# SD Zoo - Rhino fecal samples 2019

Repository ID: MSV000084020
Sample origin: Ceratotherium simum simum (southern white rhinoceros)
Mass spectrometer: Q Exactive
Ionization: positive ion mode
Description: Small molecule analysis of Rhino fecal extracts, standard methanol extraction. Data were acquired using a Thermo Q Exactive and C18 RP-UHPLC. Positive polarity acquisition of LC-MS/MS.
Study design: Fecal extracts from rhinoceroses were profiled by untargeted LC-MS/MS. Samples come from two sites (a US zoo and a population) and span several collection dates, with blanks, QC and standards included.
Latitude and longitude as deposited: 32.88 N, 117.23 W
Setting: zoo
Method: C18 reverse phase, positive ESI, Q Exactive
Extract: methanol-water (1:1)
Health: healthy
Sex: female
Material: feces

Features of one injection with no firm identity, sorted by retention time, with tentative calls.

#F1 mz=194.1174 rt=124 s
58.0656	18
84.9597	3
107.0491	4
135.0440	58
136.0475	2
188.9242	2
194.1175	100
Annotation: Tentatively (4-carboxyphenyl)methyl-trimethylazanium, C[N+](C)(C)Cc1ccc(C(=O)O)cc1 (C11H16NO2, [M]+).
Candidates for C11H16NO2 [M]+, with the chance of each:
- (4-carboxyphenyl)methyl-trimethylazanium, C[N+](C)(C)Cc1ccc(C(=O)O)cc1, p=0.57
- (3-carboxyphenyl)methyl-trimethylazanium, C[N+](C)(C)Cc1cccc(C(=O)O)c1, p=0.06
- something else, p=0.37
Peak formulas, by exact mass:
- 58.0656 C3H8N+
- 107.0491 C7H7O+ (loss of C4H9NO)
- 135.0440 C8H7O2+ (loss of C3H9N)
- 194.1175 precursor

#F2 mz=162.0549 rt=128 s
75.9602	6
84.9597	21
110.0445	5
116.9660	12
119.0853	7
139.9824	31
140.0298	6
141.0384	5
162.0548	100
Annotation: Ion formula C9H8NO2+; adduct and structure open. This scan alone may not settle the call.

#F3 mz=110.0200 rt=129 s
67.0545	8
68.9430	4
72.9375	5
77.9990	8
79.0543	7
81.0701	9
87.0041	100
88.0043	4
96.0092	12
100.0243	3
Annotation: Reads as magnesium adduct ion (MgC2H4N3O+). This scan alone may not settle the call.

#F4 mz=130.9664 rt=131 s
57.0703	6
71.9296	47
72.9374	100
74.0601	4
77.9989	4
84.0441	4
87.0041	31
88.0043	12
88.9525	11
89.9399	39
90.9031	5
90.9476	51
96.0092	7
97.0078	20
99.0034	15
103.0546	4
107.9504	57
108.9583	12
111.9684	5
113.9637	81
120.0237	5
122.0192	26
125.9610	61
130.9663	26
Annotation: Reads as iron adduct ion (FeC2H5NO2+).

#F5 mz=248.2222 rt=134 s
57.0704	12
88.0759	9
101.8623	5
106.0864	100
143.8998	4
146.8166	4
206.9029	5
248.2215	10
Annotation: Likely formula C13H29NO3 ([M+H]+, ion C13H30NO3+). Class: Organonitrogen compounds.
Peak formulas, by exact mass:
- 57.0704 C4H9+
- 88.0759 C4H10NO+
- 106.0864 C4H12NO2+
- 248.2215 precursor

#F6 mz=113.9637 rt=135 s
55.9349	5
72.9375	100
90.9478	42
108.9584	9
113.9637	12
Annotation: Reads as iron adduct ion (FeC2H4NO+).

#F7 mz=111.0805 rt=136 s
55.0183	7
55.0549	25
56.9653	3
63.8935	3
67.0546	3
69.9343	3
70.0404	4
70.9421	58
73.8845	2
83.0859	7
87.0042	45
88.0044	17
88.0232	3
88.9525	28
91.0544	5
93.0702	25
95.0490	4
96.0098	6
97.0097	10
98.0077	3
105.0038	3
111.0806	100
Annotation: Ion formula C7H11O+; adduct and structure open.

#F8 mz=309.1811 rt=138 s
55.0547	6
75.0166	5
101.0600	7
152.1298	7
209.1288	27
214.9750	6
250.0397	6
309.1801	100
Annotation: Likely formula C16H24N2O4 ([M+H]+, ion C16H25N2O4+). This scan alone may not settle the call.
Peak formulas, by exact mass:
- 55.0547 C4H7+
- 101.0600 C5H9O2+
- 209.1288 C11H17N2O2+
- 309.1801 precursor
